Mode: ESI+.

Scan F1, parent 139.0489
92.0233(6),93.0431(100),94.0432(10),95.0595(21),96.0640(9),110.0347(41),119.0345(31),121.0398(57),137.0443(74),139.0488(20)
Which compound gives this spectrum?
Likely Urocanic acid, O=C(O)C=Cc1cnc[nH]1 (C6H6N2O2, [M+H]+). Class: Azoles. Confidence 0.83. Retention 18 s.
Annotated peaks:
- 121.0398 = C6H5N2O+ (loss of H2O)
- 95.0595 = C5H7N2+ (loss of CO2)
- 93.0431 = C5H5N2+ (loss of CH2O2)
Possible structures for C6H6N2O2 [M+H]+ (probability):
- 0.83 Urocanic acid, O=C(O)C=Cc1cnc[nH]1
- 0.06 2-(1H-pyrimidin-6-ylidene)acetic acid, O=C(O)C=C1C=CN=CN1
- 0.11 none of these

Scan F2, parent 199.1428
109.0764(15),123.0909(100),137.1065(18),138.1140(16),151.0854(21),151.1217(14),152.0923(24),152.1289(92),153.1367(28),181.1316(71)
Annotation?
Ion C10H19N2O2+, likely [M+H]+ of C10H18N2O2; structure open. Class: Azoles. Confidence 0.82. Retention 26 s.
Annotated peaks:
- 181.1316 = C10H17N2O+ (loss of H2O)
- 153.1367 = C9H17N2+ (loss of CH2O2)
- 151.1217 = C9H15N2+ (loss of CH4O2)
- 151.0854 = C8H11N2O+ (loss of C2H8O)
- 137.1065 = C8H13N2+ (loss of C2H6O2)
- 123.0909 = C7H11N2+ (loss of C3H8O2)
- 109.0764 = C6H9N2+ (loss of C4H10O2)

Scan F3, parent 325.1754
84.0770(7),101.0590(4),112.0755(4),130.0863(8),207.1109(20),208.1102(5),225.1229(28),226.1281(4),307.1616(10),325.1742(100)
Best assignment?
Best ion formula, uncertain: C16H25N2O5+. Confidence 0.80. Retention 162 s.
Annotated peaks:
- 325.1742 = C16H25N2O5+ precursor
- 307.1616 = C16H23N2O4+ (loss of H2O)
- 225.1229 = C11H17N2O3+
- 208.1102 = C15H14N+
- 207.1109 = C11H15N2O2+
- 130.0863 = C6H12NO2+
- 112.0755 = C6H10NO+
- 101.0590 = C5H9O2+

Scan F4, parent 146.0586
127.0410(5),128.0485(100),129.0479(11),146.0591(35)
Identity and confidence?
Best ion formula, uncertain: C9H8NO+. A better scan would help confirm this. Confidence 0.84. Retention 173 s.
Annotated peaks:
- 146.0591 = C9H8NO+ precursor
- 128.0485 = C9H6N+ (loss of H2O)

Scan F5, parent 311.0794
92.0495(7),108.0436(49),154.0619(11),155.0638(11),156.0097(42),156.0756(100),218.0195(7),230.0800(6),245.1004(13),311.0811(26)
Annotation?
Likely Sulfadimethoxine, COc1cc(NS(=O)(=O)c2ccc(N)cc2)nc(OC)n1 (C12H14N4O4S, [M+H]+). Class: Benzene and substituted derivatives. Confidence 0.78. Retention 229 s.
Annotated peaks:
- 311.0811 = C12H15N4O4S+ precursor
- 245.1004 = C12H13N4O2+ (loss of H2O2S)
- 156.0756 = C6H10N3O2+
- 156.0097 = C6H6NO2S+
- 155.0638 = C7H11N2S+
- 108.0436 = C6H6NO+
- 92.0495 = C6H6N+
Possible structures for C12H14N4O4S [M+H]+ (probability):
- 0.78 Sulfadimethoxine, COc1cc(NS(=O)(=O)c2ccc(N)cc2)nc(OC)n1
- 0.09 sulphamoprine, COc1cc(OC)nc(NS(=O)(=O)c2ccc(N)cc2)n1
- 0.05 Sulfadoxine, COc1ncnc(NS(=O)(=O)c2ccc(N)cc2)c1OC
- 0.08 none of these

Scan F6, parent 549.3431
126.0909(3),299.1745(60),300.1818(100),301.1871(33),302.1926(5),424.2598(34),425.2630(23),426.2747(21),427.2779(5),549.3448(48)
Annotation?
Ion C32H45N4O4+, likely [M+H]+ of C32H44N4O4; structure open. Class: Tetrapyrroles and derivatives. A better scan would help confirm this. Confidence 0.88. Retention 274 s.
Annotated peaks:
- 549.3448 = C32H45N4O4+ precursor
- 425.2630 = C27H37O4+
- 424.2598 = C30H34NO+

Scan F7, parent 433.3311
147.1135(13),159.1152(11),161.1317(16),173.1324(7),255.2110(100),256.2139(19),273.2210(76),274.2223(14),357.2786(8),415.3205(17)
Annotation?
Ion formula C27H45O4+; adduct and structure open. Retention 420 s.

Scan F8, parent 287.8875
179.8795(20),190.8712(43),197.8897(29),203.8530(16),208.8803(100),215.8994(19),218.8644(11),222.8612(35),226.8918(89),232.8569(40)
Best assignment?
Likely inorganic or metal-containing ion. Confidence 0.80. Retention 740 s.

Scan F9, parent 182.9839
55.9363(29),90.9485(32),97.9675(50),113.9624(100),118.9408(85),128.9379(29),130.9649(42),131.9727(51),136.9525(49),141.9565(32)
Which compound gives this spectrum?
Likely inorganic or metal-containing ion. Confidence 0.80. Retention 743 s.

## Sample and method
Organism: Homo sapiens
Instrument: impact
Material: feces
Treatment: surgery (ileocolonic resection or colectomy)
Clinical group: Crohn's disease
Data set: SEED Grants - IBD Fecal
Tags: GNPS, IBD, Fecal, Metabolomics
MassIVE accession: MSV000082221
